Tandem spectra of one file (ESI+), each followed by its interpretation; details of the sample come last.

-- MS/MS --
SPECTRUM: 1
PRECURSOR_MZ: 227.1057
moz = 115.054 | ab = 14.12 | annotation = C9H7+
moz = 121.063 | ab = 9.88
moz = 128.060 | ab = 10.43
moz = 129.068 | ab = 9.27
moz = 152.061 | ab = 24.51 | annotation = C12H8+•
moz = 165.069 | ab = 100.00 | annotation = C13H9+ (C2H6O2 lost)
moz = 166.074 | ab = 15.65
moz = 167.081 | ab = 15.60
moz = 176.065 | ab = 23.39
moz = 177.070 | ab = 10.43
moz = 178.077 | ab = 15.65 | annotation = C14H10+•
moz = 181.062 | ab = 14.73
moz = 194.072 | ab = 28.52 | annotation = C14H10O+•
moz = 212.081 | ab = 12.35
ID: Likely formula C15H14O2 ([M+H]+, ion C15H15O2+). A better scan would help confirm this. Estimated probability 0.91. RT 4.9 min.
Chance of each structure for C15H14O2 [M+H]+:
  27% Pinosylvin methyl ether, COc1cc(O)cc(C=Cc2ccccc2)c1
  4% 2-methoxy-5-[(E)-2-phenylethenyl]phenol, COc1ccc(C=Cc2ccccc2)cc1O
  4% 5-methoxy-2-[(E)-2-phenylethenyl]phenol, COc1ccc(C=Cc2ccccc2)c(O)c1
  65% other

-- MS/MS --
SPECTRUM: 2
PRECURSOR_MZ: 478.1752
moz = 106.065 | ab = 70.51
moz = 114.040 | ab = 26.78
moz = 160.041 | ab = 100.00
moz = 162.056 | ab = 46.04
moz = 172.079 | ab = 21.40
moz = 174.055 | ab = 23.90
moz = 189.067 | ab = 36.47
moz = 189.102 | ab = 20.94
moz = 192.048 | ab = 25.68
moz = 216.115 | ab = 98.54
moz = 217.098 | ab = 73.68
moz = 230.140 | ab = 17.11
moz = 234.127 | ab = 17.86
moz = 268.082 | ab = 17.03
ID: Low-mass fragments fit 106.065 C7H8N+. RT 3.4 min.

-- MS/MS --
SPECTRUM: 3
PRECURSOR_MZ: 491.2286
moz = 109.101 | ab = 20.23 | annotation = C8H13+
moz = 141.019 | ab = 40.19 | annotation = C6H5O4+
moz = 144.103 | ab = 15.61
moz = 149.129 | ab = 14.84
moz = 173.091 | ab = 15.72
moz = 187.111 | ab = 100.00 | annotation = C13H15O+
moz = 188.112 | ab = 15.82
moz = 199.110 | ab = 15.10
moz = 257.188 | ab = 15.16
moz = 265.215 | ab = 23.75 | annotation = C17H29O2+
moz = 269.186 | ab = 52.25
moz = 275.200 | ab = 30.62 | annotation = C18H27O2+
moz = 293.210 | ab = 43.53 | annotation = C18H29O3+
moz = 294.213 | ab = 15.21
ID: Ion formula probably C26H35O9+. A better scan would help confirm this. Estimated probability 0.62. RT 4.4 min.

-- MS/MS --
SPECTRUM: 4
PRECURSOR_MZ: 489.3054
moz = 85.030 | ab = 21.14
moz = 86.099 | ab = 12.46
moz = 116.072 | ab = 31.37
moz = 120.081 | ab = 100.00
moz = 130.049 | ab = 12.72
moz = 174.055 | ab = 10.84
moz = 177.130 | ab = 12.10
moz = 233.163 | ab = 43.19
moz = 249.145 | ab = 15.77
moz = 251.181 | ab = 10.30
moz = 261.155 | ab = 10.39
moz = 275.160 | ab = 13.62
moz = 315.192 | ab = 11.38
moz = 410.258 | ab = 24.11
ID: Ion formula probably C26H41N4O5+. RT 4.3 min.

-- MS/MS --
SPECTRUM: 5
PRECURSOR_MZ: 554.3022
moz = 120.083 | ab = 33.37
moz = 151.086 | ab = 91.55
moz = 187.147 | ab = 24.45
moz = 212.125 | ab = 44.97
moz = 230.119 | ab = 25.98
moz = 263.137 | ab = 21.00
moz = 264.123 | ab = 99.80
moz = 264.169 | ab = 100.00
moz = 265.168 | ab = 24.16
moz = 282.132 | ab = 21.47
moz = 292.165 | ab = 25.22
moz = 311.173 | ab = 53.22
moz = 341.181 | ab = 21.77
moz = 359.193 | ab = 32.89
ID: Low-mass fragments fit 151.086 C8H11N2O+. RT 4.0 min.

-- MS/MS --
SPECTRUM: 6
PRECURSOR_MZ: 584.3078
moz = 147.054 | ab = 23.45 | annotation = C8H7N2O+
moz = 162.055 | ab = 22.58 | annotation = C9H8NO2+
moz = 163.087 | ab = 20.95 | annotation = C9H11N2O+
moz = 181.097 | ab = 100.00 | annotation = C9H13N2O2+
moz = 232.141 | ab = 56.25
moz = 233.163 | ab = 21.72
moz = 260.139 | ab = 30.79 | annotation = C14H18N3O2+
moz = 263.143 | ab = 27.81 | annotation = C19H19O+
moz = 276.170 | ab = 54.54 | annotation = C15H22N3O2+
moz = 294.179 | ab = 49.90
moz = 304.165 | ab = 32.81 | annotation = C16H22N3O3+
moz = 423.230 | ab = 24.51 | annotation = C28H29N3O+•
moz = 451.237 | ab = 34.55 | annotation = C28H29N5O+•
moz = 469.243 | ab = 29.64 | annotation = C25H33N4O5+
ID: Ion formula probably C30H42N5O7+. Estimated probability 0.65. RT 3.9 min.

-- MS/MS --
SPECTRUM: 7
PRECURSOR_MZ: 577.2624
moz = 145.103 | ab = 12.57
moz = 148.009 | ab = 15.59
moz = 201.133 | ab = 10.28
moz = 206.116 | ab = 30.20 | annotation = C10H17NNaO2+
moz = 229.104 | ab = 14.37 | annotation = C9H18NaO5+
moz = 243.112 | ab = 11.18 | annotation = C14H15N2O2+
moz = 289.114 | ab = 19.68
moz = 434.207 | ab = 14.12
moz = 480.205 | ab = 32.32
moz = 481.210 | ab = 20.50
moz = 533.229 | ab = 13.31
moz = 559.255 | ab = 11.59
moz = 575.334 | ab = 14.61
moz = 577.263 | ab = 100.00 | annotation = precursor
ID: Likely formula C29H38N4O7 ([M+Na]+, ion C29H38N4NaO7+). This ion alone may not settle the call. Estimated probability 0.81. RT 4.8 min.

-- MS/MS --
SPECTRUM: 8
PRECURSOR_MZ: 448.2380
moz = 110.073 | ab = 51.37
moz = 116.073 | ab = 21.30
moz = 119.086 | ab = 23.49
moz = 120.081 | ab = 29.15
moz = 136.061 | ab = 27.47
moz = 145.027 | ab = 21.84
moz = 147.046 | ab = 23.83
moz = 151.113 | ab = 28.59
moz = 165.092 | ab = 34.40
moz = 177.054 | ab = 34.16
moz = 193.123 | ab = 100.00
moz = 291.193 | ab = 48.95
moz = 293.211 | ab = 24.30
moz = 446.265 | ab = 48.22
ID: Low-mass fragments fit 136.061 C5H6N5+, 120.081 C8H10N+, 119.086 C9H11+. Possible markers: 136.061 (protonated adenine), 120.081 (phenylalanine immonium). RT 4.7 min.

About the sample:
Source: Mus musculus
Instrument: maXis
Preparation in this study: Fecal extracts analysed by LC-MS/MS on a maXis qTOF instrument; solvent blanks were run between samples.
Method: maXis qTOF, LC-MS/MS
Time: week 1
Treatment: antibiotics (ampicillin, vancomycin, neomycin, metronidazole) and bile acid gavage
Material: feces
Dataset: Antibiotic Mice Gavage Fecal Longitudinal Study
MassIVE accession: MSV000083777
